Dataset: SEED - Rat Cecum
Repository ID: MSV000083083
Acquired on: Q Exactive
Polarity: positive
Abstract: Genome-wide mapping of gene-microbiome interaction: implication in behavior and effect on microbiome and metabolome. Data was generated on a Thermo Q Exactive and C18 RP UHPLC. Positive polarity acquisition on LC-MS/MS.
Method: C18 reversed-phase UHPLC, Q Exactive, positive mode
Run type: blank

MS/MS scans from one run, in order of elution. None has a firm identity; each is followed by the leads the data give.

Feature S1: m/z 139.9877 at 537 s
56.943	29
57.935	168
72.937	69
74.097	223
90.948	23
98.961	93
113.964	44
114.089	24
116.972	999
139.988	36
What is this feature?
Reads as inorganic or metal-containing ion. Confidence 0.80.

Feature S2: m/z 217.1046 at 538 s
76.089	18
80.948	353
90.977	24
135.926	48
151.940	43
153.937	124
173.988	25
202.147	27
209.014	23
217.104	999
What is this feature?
Reads as inorganic or metal-containing ion. Confidence 0.80.

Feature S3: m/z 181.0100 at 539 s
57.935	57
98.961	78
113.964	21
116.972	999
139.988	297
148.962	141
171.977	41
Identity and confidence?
Reads as inorganic or metal-containing ion. Confidence 0.80.

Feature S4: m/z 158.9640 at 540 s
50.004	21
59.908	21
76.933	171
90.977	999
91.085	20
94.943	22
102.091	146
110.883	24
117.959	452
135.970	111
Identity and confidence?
Reads as inorganic or metal-containing ion. Confidence 0.80.

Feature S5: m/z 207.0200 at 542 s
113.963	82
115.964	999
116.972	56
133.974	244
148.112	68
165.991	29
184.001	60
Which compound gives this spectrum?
Reads as inorganic or metal-containing ion. This scan alone may not settle the call. Confidence 0.78.

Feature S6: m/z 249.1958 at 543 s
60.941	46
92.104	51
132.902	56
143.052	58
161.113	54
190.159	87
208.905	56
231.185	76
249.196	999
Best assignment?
Tentative composition C15H25N2O+.

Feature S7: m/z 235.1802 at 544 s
136.112	67	C9H14N+ loss of C5H9NO
176.144	113	C12H18N+ loss of C2H5NO
226.787	70
235.181	999	precursor
Annotation?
Ion C14H23N2O+, likely [M+H]+ of C14H22N2O; structure open. Confidence 0.87.

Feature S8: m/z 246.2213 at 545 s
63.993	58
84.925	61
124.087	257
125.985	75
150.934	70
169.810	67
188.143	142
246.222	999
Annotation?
Ion formula C17H28N+; adduct and structure open. This scan alone may not settle the call.

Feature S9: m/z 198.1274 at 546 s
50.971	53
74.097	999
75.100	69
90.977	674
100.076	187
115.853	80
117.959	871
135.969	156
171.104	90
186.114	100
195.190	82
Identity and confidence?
Tentative composition C14H16N+. This scan alone may not settle the call. Some main peaks are unassigned, so the spectrum may be mixed.

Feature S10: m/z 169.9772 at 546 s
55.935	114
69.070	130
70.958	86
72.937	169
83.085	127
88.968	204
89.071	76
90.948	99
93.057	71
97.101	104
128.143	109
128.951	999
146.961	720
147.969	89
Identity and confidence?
Reads as inorganic or metal-containing ion. Confidence 0.80.

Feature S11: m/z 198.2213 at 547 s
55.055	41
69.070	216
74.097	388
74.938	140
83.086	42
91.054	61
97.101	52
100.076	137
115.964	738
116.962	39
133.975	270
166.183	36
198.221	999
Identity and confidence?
Ion C13H28N+, likely [M+H]+ of C13H27N; structure open.

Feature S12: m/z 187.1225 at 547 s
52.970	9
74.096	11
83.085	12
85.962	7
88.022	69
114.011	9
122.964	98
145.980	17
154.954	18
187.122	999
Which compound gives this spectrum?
Tentative composition C12H15N2+. This ion alone may not settle the call.

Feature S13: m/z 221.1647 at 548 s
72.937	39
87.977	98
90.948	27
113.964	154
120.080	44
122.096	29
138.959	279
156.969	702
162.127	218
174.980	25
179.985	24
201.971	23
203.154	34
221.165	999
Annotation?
Reads as inorganic or metal-containing ion. Confidence 0.80.

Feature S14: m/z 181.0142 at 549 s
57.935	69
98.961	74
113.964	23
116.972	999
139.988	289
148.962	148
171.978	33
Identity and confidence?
Reads as inorganic or metal-containing ion. Confidence 0.80.

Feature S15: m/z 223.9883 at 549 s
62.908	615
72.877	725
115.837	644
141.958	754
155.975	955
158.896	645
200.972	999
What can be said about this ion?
Reads as inorganic or metal-containing ion. Confidence 0.65.
